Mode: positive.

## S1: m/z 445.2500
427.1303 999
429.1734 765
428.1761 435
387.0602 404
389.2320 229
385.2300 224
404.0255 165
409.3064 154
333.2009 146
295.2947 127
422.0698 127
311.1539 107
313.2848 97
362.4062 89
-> Precursor loses C2H4O2 to 385.2300. No confident formula. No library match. Retention 4.4 min.

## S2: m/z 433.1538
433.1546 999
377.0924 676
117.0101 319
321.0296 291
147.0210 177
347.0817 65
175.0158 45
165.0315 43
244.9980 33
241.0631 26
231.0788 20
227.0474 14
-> Tentative composition C19H31O7P2+. (p = 0.54). Retention 4.4 min.
Chance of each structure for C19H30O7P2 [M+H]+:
  CC(C)(C)c1ccc(OP2(=O)OCC3(COP(=O)(O)C3)CO2)c(C(C)(C)C)c1 (in silico) 16%
  not listed 84%
Annotated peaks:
  433.1546: C19H31O7P2+ (precursor)
  377.0924: C15H23O7P2+ loss of C4H8
  347.0817: C14H21O6P2+ loss of C5H10O
  321.0296: C11H15O7P2+
  244.9980: C5H11O7P2+
  175.0158: C6H8O4P+
  165.0315: C5H10O4P+
  147.0210: C5H8O3P+

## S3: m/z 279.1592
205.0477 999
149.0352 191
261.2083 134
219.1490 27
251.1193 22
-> Composition C16H23O4+; not identified further. This scan alone may not settle the call. Some main peaks are unassigned, so the spectrum may be mixed. Retention 4.5 min.

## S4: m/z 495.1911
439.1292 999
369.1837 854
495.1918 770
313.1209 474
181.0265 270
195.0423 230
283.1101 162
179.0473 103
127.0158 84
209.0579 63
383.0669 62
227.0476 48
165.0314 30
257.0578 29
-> Precursor loses C4H8 to 439.1292. Tentative formulas, best first: C21H37O9P2+, score 0.22. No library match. Retention 4.5 min.

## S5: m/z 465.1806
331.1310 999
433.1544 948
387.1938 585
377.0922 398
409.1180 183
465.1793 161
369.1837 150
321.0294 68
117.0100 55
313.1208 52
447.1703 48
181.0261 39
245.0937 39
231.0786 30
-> Precursor loses CH4O to 433.1544, C4H8 to 409.1180. No confident formula. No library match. Retention 4.6 min.

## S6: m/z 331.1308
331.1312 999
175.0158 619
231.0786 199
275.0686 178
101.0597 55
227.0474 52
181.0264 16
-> Tentative composition C15H24O6P+. (p = 0.50). Retention 4.6 min.
Chance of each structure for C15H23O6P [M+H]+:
  CCCCOP(=O)(OCC1(CO)COC1)Oc1ccccc1 (in silico) 15%
  not listed 85%
Annotated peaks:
  331.1312: C15H24O6P+ (precursor)
  275.0686: C11H16O6P+ loss of C4H8
  231.0786: C10H16O4P+
  227.0474: C10H12O4P+
  175.0158: C6H8O4P+
  101.0597: C5H9O2+

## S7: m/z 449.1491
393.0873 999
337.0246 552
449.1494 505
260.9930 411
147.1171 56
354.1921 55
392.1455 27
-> Precursor loses C4H8 to 393.0873. By mass alone: 147.1171 C11H15+. No confident formula. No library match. Retention 4.6 min.

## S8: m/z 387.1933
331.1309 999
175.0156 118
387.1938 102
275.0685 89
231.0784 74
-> Precursor loses C4H8 to 331.1309. Tentative formulas, best first: C19H32O6P+, score 0.36. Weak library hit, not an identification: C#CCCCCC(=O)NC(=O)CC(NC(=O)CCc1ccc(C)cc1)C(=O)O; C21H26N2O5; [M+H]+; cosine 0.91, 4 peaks. Retention 4.7 min.

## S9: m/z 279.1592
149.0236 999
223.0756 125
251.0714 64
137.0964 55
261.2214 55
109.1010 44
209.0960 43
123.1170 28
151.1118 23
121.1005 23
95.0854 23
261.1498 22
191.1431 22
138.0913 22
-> C16H23O4+; most likely C16H22O4 as [M+H]+. No structure assigned. Likely class: Benzene and substituted derivatives. (p = 0.95). Retention 4.7 min.
Chance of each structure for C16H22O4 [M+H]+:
  Dibutyl phthalate, CCCCOC(=O)c1ccccc1C(=O)OCCCC 30%
  Diisobutyl phthalate, CC(C)COC(=O)c1ccccc1C(=O)OCC(C)C 7%
  MEHP, CCCCC(CC)COC(=O)c1ccccc1C(=O)O 5%
  not listed 58%
Annotated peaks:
  209.0960: C15H13O+ loss of CH10O3
  149.0236: C8H5O3+
  137.0964: C9H13O+
  109.1010: C8H13+

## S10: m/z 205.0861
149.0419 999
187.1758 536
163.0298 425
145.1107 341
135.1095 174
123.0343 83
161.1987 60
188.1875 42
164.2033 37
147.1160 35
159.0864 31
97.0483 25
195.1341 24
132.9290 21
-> Tentative composition C12H13O3+. This scan alone may not settle the call. Some main peaks are unassigned, so the spectrum may be mixed. Retention 4.8 min.

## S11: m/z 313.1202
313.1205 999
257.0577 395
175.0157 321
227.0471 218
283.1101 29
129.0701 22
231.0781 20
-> Precursor loses C4H8 to 257.0577. By mass alone: 129.0701 C10H9+. Tentative formulas, best first: C15H22O5P+, score 0.49; C20H18NaO2+, score 0.13. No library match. Retention 4.8 min.

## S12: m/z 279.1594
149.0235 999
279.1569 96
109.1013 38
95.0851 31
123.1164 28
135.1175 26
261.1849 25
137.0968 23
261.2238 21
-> [M+H]+ of C16H22O4; a weak lead is Dibutyl phthalate, CCCCOC(=O)c1ccccc1C(=O)OCCCC or something close to it. Likely class: Benzene and substituted derivatives. (p = 0.51). Retention 4.9 min.
Chance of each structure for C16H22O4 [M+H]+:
  Dibutyl phthalate, CCCCOC(=O)c1ccccc1C(=O)OCCCC 51%
  Diisobutyl phthalate, CC(C)COC(=O)c1ccccc1C(=O)OCC(C)C 7%
  MEHP, CCCCC(CC)COC(=O)c1ccccc1C(=O)O 5%
  not listed 37%
Annotated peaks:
  279.1569: C16H23O4+ (precursor)
  149.0235: C8H5O3+

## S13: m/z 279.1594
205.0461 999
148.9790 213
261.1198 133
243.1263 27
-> Composition C16H23O4+; not identified further. This scan alone may not settle the call. Some main peaks are unassigned, so the spectrum may be mixed. Retention 4.9 min.

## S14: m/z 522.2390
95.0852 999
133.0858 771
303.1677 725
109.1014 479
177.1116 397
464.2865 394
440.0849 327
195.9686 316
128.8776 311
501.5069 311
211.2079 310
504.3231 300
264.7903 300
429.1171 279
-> Tentative composition C32H32N3O4+. This scan alone may not settle the call. Retention 4.9 min.

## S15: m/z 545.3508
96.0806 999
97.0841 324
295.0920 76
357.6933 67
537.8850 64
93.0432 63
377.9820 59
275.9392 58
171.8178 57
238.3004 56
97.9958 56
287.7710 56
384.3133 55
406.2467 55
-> Tentative composition C31H50N2O4P+. Another ion of the same compound would help confirm this. (p = 0.57). Retention 4.9 min.
Annotated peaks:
  96.0806: C6H10N+

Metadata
Sample origin: Homo sapiens
Mass spectrometer: LTQ Velos ETD
Sample: method: LC-MS/MS lipidomics, positive mode; material: cerebrospinal fluid; clinical group: reference population, no known metabolic disease
Data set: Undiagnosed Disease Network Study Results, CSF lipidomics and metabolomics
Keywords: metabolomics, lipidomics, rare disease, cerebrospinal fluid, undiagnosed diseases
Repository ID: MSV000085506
